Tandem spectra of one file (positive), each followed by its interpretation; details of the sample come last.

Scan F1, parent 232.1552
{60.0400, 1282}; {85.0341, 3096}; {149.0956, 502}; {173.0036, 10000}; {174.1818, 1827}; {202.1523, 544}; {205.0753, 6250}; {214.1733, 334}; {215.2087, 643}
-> Ion formula probably C11H22NO4+. A better scan would help confirm this. Some main peaks are unassigned, so the spectrum may be mixed. Observed at 214 s.

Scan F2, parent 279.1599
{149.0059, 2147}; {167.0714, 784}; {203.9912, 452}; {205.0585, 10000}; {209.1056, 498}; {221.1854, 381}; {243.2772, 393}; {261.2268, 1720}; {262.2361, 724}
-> Ion formula probably C16H23O4+. A better scan would help confirm this. Some main peaks are unassigned, so the spectrum may be mixed. Observed at 215 s.

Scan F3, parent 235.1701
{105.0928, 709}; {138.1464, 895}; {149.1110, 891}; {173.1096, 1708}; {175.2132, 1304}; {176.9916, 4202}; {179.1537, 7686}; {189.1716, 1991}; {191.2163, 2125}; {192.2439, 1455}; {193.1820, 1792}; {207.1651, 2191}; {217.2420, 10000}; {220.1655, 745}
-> Ion formula probably C15H23O2+. A better scan would help confirm this. Some main peaks are unassigned, so the spectrum may be mixed. Observed at 218 s.

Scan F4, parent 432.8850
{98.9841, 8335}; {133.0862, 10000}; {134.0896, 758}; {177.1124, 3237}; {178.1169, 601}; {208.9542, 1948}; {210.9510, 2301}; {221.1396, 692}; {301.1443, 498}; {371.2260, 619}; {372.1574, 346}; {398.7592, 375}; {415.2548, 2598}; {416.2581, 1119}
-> Likely inorganic or metal-containing ion. A better scan would help confirm this. Observed at 224 s.

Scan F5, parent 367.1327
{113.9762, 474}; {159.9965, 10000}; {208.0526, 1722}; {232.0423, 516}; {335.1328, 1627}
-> Ion formula C17H23N2O5S+; adduct and structure open. A better scan would help confirm this. Observed at 227 s.

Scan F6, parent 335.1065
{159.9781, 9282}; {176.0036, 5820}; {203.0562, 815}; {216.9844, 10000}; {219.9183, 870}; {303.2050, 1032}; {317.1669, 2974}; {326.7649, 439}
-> Ion formula C16H19N2O4S+; adduct and structure open. A better scan would help confirm this. Observed at 227 s.

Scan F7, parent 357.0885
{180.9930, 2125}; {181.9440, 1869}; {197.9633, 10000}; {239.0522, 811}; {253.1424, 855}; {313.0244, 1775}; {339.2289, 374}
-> Ion formula C16H18N2NaO4S+; adduct and structure open. A better scan would help confirm this. Observed at 229 s.

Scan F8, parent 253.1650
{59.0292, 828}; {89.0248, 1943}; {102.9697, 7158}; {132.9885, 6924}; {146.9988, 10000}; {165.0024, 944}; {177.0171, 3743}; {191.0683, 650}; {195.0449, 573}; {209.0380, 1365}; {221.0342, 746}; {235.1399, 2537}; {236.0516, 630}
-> Ion formula C11H25O6+; adduct and structure open. A better scan would help confirm this. Some main peaks are unassigned, so the spectrum may be mixed. Observed at 230 s.

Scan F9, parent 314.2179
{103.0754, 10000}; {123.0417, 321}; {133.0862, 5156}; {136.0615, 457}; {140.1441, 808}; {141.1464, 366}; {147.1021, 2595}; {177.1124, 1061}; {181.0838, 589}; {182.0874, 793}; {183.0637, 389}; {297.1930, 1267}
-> Tentatively hexaethylene glycol monomethyl ether, COCCOCCOCCOCCOCCOCCO (C13H28O7, [M+NH4]+). Observed at 230 s.
Structure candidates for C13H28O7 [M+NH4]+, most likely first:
hexaethylene glycol monomethyl ether, COCCOCCOCCOCCOCCOCCO: 67%
not listed: 33%
Assigned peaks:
147.1021 = C7H15O3+
133.0862 = C6H13O3+
103.0754 = C5H11O2+

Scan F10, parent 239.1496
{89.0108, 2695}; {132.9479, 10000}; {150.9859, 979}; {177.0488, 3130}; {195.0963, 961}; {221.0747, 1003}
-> Ion formula C10H23O6+; adduct and structure open. A better scan would help confirm this. Some main peaks are unassigned, so the spectrum may be mixed. Observed at 234 s.

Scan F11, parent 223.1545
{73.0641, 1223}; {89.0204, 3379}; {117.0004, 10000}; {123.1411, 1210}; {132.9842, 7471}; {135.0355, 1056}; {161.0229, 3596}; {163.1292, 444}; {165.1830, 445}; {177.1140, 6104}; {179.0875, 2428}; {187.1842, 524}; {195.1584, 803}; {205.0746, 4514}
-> Ion formula C10H23O5+; adduct and structure open. A better scan would help confirm this. Some main peaks are unassigned, so the spectrum may be mixed. Observed at 236 s.

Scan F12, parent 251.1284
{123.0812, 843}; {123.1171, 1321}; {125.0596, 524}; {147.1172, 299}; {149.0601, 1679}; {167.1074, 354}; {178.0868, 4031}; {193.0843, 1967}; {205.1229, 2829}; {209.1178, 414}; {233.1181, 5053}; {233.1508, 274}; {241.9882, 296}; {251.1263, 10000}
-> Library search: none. No confident formula. Precursor loses H2O to 233.1181, CH2O2 to 205.1229. Fragments with one fitting formula: 167.1074 C10H15O2+, 147.1172 C11H15+, 123.1171 C9H15+, 123.0812 C8H11O+. Observed at 237 s.

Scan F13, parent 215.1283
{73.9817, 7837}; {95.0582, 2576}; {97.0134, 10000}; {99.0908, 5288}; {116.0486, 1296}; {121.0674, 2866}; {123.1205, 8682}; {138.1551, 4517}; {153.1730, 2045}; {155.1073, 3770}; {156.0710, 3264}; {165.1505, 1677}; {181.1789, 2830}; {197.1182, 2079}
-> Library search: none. No confident formula. Precursor loses H2O to 197.1182, C2H4O2 to 155.1073. Fragments with one fitting formula: 155.1073 C9H15O2+. Observed at 240 s.

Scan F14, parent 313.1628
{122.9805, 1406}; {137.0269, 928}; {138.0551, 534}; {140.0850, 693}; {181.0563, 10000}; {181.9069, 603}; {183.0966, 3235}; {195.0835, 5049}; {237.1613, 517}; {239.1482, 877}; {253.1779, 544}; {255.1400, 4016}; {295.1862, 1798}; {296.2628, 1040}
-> Ion formula probably C14H26NaO6+. A better scan would help confirm this. Some main peaks are unassigned, so the spectrum may be mixed. Observed at 245 s.

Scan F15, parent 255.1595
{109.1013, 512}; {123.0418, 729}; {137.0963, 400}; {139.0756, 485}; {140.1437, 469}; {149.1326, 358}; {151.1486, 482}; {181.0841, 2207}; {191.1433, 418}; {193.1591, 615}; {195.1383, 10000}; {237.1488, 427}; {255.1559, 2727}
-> C14H23O4+; most likely C14H22O4 as [M+H]+. No structure assigned. Observed at 253 s.
Assigned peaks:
237.1488 = C14H21O3+ (loss of H2O)
195.1383 = C12H19O2+ (loss of C2H4O2)
193.1591 = C13H21O+ (loss of CH2O3)
191.1433 = C13H19O+ (loss of CH2O2 + H2O)
151.1486 = C11H19+
139.0756 = C8H11O2+
109.1013 = C8H13+

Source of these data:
Sample origin: Homo sapiens
MS platform: LTQ Orbitrap Velos
Method: lipidomics, positive mode
Material: Calu-3 2B4 cells
Treatment: icMERS-CoV infection
Time: 0 hours
Dataset: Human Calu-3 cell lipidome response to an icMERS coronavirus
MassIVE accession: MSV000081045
